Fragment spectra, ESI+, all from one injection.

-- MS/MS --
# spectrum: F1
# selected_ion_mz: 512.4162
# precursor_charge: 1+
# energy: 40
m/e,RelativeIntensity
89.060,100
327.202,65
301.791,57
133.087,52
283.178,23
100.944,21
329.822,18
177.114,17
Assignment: Ion C26H58NO8+, likely [M+NH4]+ of C26H54O8; structure open. RT = 692 s

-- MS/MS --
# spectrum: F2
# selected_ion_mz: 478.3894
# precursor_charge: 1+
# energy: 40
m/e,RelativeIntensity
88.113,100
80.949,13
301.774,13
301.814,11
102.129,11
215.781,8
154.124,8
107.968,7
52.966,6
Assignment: Best ion formula, uncertain: C29H52NO4+. A better scan would help confirm this. Estimated probability 0.85. RT = 693 s.
Fragment ions: 88.113 C5H14N+; 102.129 C6H16N+; 154.124 C9H16NO+

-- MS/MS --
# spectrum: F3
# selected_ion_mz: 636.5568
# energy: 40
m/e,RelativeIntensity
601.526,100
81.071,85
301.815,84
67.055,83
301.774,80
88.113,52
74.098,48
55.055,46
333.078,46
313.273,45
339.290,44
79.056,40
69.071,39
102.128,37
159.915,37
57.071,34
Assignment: Best ion formula, uncertain: C39H74NO5+. Estimated probability 0.64. RT = 693 s.
Fragment ions: 55.055 C4H7+; 57.071 C4H9+; 67.055 C5H7+; 69.071 C5H9+; 79.056 C6H7+; 81.071 C6H9+; 339.290 C21H39O3+

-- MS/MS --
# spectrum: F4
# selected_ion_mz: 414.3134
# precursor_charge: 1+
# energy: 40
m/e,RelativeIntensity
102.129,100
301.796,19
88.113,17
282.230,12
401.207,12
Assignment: By mass alone: 102.129 C6H16N+, 88.113 C5H14N+. Ranked ion formulas (unconfirmed): C23H45NO3P+ (score 0.24, explains 56%). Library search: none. RT = 694 s

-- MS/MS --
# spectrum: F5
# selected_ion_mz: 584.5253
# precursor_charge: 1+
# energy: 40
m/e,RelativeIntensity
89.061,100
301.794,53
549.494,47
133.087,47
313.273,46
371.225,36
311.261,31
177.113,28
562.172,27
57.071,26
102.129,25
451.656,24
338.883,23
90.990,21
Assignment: Composition C35H70NO5+; not identified further. RT = 694 s

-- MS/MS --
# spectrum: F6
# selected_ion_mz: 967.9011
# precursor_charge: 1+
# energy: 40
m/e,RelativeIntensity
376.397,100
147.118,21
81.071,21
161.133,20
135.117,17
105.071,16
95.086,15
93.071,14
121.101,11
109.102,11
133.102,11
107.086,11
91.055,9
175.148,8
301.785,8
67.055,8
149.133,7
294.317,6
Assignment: By mass alone: 161.133 C12H17+, 147.118 C11H15+, 135.117 C10H15+, 133.102 C10H13+, 109.102 C8H13+, 107.086 C8H11+, 105.071 C8H9+, 95.086 C7H11+, 93.071 C7H9+, 91.055 C7H7+, 81.071 C6H9+, 67.055 C5H7+. No confident formula. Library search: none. RT = 696 s

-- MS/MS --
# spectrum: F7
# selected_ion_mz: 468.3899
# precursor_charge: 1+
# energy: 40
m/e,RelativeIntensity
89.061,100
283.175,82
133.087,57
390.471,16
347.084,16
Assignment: [M+NH4]+ of C24H50O7; a weak lead is Hexaethylene glycol monododecyl ether, CCCCCCCCCCCCOCCOCCOCCOCCOCCOCCO or something close to it. Estimated probability 0.51. RT = 701 s.
Structure candidates for C24H50O7 [M+NH4]+, most likely first: 0.37 Hexaethylene glycol monododecyl ether, CCCCCCCCCCCCOCCOCCOCCOCCOCCOCCO; 0.63 not listed

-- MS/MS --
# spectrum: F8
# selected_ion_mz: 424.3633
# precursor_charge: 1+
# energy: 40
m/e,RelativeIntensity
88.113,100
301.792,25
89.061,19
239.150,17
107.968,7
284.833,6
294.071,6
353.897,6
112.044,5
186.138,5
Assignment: Composition C22H50NO6+; not identified further. Likely class: Organooxygen compounds. A better scan would help confirm this. Estimated probability 0.92. RT = 707 s.
Fragment ions: 239.150 C10H23O6+ (loss of C12H27N)

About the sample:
Mass spectrometer: Thermo Q Exactive HF hybrid Orbitrap
Run type: blank
Title: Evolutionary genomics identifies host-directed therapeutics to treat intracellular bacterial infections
